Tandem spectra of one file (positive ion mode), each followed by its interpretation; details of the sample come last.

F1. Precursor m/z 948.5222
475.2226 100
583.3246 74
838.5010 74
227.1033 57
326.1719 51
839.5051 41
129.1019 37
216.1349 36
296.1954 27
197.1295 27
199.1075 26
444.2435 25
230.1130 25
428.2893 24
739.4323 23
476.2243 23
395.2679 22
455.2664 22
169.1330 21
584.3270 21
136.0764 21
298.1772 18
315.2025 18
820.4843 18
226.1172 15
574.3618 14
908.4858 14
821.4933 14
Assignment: Fragments with one fitting formula: 129.1019 C6H13N2O+. Elutes at 5.0 min.

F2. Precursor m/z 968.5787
473.2743 100
968.5786 30 C49H78N9O11+ (precursor)
496.3116 29
474.2777 26
397.2433 26
298.1752 10 C14H24N3O4+
497.3145 8
572.3414 6
398.2466 6
468.3176 5
376.2220 4 C20H30N3O4+
475.2802 4
Assignment: [M+H]+ of C49H77N9O11; a weak lead is CC(C)CC(NC(=O)C(Cc1ccccc1)NC(=O)C1CCCN1C(=O)C1CCCN1C(=O)C(NC(=O)C(NC(=O)C(NC(=O)C1CCCN1C(=O)C(N)C(C)O)C(C)C)C(C)C)C(C)C)C(=O)O or something close to it. Elutes at 4.9 min.
Structure candidates for C49H77N9O11 [M+H]+, most likely first: CC(C)CC(NC(=O)C(Cc1ccccc1)NC(=O)C1CCCN1C(=O)C1CCCN1C(=O)C(NC(=O)C(NC(=O)C(NC(=O)C1CCCN1C(=O)C(N)C(C)O)C(C)C)C(C)C)C(C)C)C(=O)O, p=38% | none of these, p=62%

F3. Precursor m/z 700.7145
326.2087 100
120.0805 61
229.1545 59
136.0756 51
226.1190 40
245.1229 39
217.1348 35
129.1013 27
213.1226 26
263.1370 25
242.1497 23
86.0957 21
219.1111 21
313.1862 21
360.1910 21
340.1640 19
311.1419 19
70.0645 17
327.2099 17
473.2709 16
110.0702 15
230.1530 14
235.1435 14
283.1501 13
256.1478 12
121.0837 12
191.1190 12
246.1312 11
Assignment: Fragments with one fitting formula: 136.0756 C8H10NO+, 120.0805 C8H10N+, 86.0957 C5H12N+, 70.0645 C4H8N+. Possible markers: 136.0756 (tyrosine immonium), 120.0805 (phenylalanine immonium), 86.0957 (leucine or isoleucine immonium). Elutes at 4.6 min.

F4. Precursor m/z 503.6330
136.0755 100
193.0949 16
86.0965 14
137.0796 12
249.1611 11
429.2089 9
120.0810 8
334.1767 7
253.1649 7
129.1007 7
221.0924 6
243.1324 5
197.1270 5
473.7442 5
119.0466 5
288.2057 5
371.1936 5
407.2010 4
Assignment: Fragments with one fitting formula: 136.0755 C8H10NO+, 120.0810 C8H10N+, 86.0965 C5H12N+. Possible markers: 136.0755 (tyrosine immonium). Elutes at 4.7 min.

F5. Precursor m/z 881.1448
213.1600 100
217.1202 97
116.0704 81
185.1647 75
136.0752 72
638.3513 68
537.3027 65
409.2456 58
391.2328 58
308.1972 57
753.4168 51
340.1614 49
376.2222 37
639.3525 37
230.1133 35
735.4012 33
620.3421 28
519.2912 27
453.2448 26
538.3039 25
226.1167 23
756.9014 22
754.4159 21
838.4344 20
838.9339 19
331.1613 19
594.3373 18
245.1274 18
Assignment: Fragments with one fitting formula: 116.0704 C5H10NO2+. Elutes at 4.6 min.

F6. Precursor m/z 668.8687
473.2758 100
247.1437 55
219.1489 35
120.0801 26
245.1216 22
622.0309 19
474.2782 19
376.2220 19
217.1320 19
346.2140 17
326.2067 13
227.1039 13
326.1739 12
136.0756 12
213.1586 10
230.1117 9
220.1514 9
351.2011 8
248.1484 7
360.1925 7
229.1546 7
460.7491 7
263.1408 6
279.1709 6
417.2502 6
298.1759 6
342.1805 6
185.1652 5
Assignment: Fragments with one fitting formula: 136.0756 C8H10NO+, 120.0801 C8H10N+. Possible markers: 120.0801 (phenylalanine immonium). Elutes at 4.6 min.

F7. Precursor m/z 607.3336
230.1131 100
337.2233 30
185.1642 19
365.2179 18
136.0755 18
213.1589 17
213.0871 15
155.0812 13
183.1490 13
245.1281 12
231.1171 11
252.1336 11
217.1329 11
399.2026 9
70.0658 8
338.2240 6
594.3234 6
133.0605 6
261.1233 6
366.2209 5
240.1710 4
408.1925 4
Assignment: Fragments with one fitting formula: 155.0812 C7H11N2O2+, 136.0755 C8H10NO+. Possible markers: 136.0755 (tyrosine immonium). Elutes at 4.5 min.

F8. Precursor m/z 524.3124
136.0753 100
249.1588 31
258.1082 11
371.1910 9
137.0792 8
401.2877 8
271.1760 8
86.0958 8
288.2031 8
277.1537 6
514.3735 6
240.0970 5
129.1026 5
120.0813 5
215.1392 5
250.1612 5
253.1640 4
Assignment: Fragments with one fitting formula: 136.0753 C8H10NO+, 129.1026 C6H13N2O+, 86.0958 C5H12N+. Possible markers: 136.0753 (tyrosine immonium). Elutes at 4.6 min.

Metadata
Source given for the study: food metagenome
Instrument: maXis
Material: food
Method: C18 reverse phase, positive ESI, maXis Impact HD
Extract: ethanol-water
Project: GFOP - Food - Plate1-26;28
MassIVE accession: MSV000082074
